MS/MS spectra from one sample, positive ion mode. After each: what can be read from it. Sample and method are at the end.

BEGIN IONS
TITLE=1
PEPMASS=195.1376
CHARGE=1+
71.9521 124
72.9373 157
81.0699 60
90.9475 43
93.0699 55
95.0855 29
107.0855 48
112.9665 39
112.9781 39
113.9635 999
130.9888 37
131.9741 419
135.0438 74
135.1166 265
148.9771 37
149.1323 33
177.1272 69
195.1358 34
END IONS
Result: C12H19O2+; most likely C12H18O2 as [M+H]+. No structure assigned. Much of the strong signal is not assigned to this ion. Observed at 404 s.

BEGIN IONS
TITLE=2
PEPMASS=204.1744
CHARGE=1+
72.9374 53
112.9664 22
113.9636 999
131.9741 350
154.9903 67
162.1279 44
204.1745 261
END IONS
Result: Tentative composition C14H22N+. Another ion of the same compound would help confirm this. Much of the strong signal is not assigned to this ion. Observed at 432 s.

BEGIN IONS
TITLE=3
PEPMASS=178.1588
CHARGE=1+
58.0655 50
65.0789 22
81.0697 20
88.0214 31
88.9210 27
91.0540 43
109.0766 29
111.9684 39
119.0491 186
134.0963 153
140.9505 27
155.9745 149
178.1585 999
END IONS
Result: Tentative composition C12H20N+. Observed at 415 s.

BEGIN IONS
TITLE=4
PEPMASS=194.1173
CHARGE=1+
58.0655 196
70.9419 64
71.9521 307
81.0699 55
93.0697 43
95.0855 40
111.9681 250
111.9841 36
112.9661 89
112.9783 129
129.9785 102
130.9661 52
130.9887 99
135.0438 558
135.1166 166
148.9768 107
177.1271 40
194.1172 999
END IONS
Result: C11H16NO2+; most likely C11H16NO2 as [M]+. No structure assigned. Observed at 403 s.

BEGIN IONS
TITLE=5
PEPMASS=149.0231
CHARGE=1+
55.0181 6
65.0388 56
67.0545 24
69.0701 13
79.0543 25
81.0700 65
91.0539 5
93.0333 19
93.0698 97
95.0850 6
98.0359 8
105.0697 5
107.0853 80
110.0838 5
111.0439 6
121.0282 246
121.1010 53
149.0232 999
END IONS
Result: Composition C8H5O3+; not identified further. Observed at 403 s.

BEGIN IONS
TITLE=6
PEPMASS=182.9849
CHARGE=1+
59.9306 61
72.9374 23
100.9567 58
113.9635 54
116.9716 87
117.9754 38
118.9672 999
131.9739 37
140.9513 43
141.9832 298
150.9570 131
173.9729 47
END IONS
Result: Likely inorganic or metal-containing ion. Confidence 0.80. Observed at 439 s.

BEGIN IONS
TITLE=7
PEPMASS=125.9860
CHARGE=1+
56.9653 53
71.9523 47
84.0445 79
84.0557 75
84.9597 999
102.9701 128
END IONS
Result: Probably not a sample metabolite as such: calcium adduct ion, CaC3H4NO2+. Confidence 0.65. Observed at 424 s.

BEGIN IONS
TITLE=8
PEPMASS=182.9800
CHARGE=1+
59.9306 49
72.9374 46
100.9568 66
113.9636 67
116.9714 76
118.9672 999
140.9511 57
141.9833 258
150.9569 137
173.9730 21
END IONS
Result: Likely inorganic or metal-containing ion. Confidence 0.80. Observed at 428 s.

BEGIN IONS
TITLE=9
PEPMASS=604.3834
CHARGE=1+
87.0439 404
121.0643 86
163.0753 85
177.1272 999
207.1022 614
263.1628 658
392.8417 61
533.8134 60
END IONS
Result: [M+NH4]+ of C34H50O8, probably Cc1cc(CCC(=O)OCCOCCOCCOC(=O)CCc2cc(C)c(O)c(C(C)(C)C)c2)cc(C(C)(C)C)c1O. Confidence 0.84. Observed at 434 s.
Chance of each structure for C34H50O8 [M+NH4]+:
- Cc1cc(CCC(=O)OCCOCCOCCOC(=O)CCc2cc(C)c(O)c(C(C)(C)C)c2)cc(C(C)(C)C)c1O 0.84
- other 0.16
Peaks:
- 207.1022 C12H15O3+
- 177.1272 C12H17O+ (*Cc1cc(C)c(O)c(C(C)(C)C)c1)
- 163.0753 C10H11O2+
- 121.0643 C8H9O+
- 87.0439 C4H7O2+

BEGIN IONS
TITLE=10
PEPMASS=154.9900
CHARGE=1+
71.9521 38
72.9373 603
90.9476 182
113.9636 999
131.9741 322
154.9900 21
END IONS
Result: Likely inorganic or metal-containing ion. Confidence 0.80. Observed at 406 s.

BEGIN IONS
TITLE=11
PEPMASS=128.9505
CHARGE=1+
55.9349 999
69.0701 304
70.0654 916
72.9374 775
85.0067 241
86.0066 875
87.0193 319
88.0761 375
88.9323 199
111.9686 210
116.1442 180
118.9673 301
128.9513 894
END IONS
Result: Probably not a sample metabolite as such: iron adduct ion, FeC2H3NO2+. This scan alone may not settle the call. Confidence 0.95. Observed at 412 s.

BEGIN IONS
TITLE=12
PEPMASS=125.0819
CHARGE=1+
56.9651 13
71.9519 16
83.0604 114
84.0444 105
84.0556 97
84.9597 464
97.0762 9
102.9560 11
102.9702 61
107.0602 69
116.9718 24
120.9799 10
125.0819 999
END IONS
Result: C5H9N4+; most likely C5H8N4 as [M+H]+. No structure assigned. Observed at 437 s.

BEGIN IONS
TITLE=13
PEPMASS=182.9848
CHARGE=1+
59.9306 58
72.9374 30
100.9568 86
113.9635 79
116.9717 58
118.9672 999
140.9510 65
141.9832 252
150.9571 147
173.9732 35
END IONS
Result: Likely inorganic or metal-containing ion. Confidence 0.80. Observed at 418 s.

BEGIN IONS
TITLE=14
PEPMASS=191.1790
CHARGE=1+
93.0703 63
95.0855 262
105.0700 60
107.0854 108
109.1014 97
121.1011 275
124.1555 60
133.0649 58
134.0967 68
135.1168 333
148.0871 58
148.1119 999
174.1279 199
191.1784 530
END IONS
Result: Composition C14H23+; not identified further. Observed at 429 s.

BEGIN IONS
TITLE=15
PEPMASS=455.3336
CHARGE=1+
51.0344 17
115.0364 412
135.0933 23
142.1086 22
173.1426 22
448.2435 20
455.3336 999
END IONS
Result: Tentative composition C24H48NaO6+. Confidence 0.77. Observed at 419 s.
Peaks:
- 455.3336 C24H48NaO6+ precursor
- 115.0364 C3H8NaO3+

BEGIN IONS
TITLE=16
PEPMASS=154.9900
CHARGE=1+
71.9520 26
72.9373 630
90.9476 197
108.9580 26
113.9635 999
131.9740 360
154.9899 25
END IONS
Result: Likely inorganic or metal-containing ion. Confidence 0.80. Observed at 433 s.

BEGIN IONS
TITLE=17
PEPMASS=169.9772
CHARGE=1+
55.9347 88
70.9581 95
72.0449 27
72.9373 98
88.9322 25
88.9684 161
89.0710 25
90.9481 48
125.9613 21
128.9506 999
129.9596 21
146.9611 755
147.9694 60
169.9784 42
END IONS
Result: Likely inorganic or metal-containing ion. Confidence 0.80. Observed at 436 s.

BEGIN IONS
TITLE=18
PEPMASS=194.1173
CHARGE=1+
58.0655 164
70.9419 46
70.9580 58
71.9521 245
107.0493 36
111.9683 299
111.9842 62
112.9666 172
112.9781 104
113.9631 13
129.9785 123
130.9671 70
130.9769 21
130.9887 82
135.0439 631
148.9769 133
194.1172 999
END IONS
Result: C11H16NO2+; most likely C11H16NO2 as [M]+. No structure assigned. Observed at 435 s.

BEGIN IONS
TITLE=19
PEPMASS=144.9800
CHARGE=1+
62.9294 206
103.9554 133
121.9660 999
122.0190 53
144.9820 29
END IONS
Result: Likely inorganic or metal-containing ion. Confidence 0.80. Observed at 441 s.

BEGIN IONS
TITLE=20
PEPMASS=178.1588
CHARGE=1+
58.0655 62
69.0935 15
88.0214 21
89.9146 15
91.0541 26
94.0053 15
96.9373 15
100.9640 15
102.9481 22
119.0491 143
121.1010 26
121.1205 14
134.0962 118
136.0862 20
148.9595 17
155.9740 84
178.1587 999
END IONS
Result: Tentative composition C12H20N+. Observed at 449 s.

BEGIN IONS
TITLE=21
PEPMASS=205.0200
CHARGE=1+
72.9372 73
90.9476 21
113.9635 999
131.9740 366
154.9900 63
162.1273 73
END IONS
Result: Likely inorganic or metal-containing ion. Confidence 0.80. Observed at 412 s.

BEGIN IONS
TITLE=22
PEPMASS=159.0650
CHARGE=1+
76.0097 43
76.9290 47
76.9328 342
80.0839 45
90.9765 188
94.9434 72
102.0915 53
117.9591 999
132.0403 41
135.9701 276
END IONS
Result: Likely inorganic or metal-containing ion. Confidence 0.80. Observed at 423 s.

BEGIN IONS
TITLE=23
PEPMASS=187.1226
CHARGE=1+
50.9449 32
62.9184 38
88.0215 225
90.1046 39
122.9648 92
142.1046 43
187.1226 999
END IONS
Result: Tentative composition C12H15N2+. This scan alone may not settle the call. Observed at 435 s.

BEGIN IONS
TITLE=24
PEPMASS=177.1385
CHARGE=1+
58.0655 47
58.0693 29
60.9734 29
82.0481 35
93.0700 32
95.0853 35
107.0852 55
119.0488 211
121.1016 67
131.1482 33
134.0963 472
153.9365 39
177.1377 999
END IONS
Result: C11H17N2+; most likely C11H16N2 as [M+H]+. No structure assigned. Confidence 0.86. Observed at 416 s.
Chance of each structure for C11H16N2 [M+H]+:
- 1-(3-Methylphenyl)piperazine, Cc1cccc(N2CCNCC2)c1 0.20
- 1-(4-methylphenyl)piperazine, Cc1ccc(N2CCNCC2)cc1 0.05
- Ortho-Methylphenylpiperazine, Cc1ccccc1N1CCNCC1 0.03
- 1-methyl-3-phenylpiperazine, CN1CCNC(c2ccccc2)C1 0.03
- other 0.69
Peaks:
- 177.1377 C11H17N2+ precursor
- 134.0963 C9H12N+ loss of C2H5N
- 121.1016 C9H13+ loss of C2H4N2
- 107.0852 C8H11+ loss of C3H6N2
- 95.0853 C7H11+ loss of C4H6N2
- 93.0700 C7H9+ loss of C4H8N2
- 58.0655 C3H8N+

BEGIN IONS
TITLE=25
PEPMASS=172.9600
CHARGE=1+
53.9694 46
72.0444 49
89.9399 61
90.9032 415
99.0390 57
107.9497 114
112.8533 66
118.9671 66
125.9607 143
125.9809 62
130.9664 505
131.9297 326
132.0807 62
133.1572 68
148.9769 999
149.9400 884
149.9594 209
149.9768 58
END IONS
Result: Likely inorganic or metal-containing ion. Confidence 0.80. Observed at 436 s.

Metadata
Organism or sample type: Rattus
Instrument: Q Exactive
Preparation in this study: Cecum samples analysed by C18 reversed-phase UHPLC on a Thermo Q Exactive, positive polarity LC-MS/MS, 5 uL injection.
Material: cecum
Method: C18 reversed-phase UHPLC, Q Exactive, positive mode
Title: SEED - Rat Cecum
Tags: SEED, CMI, rat, cecum
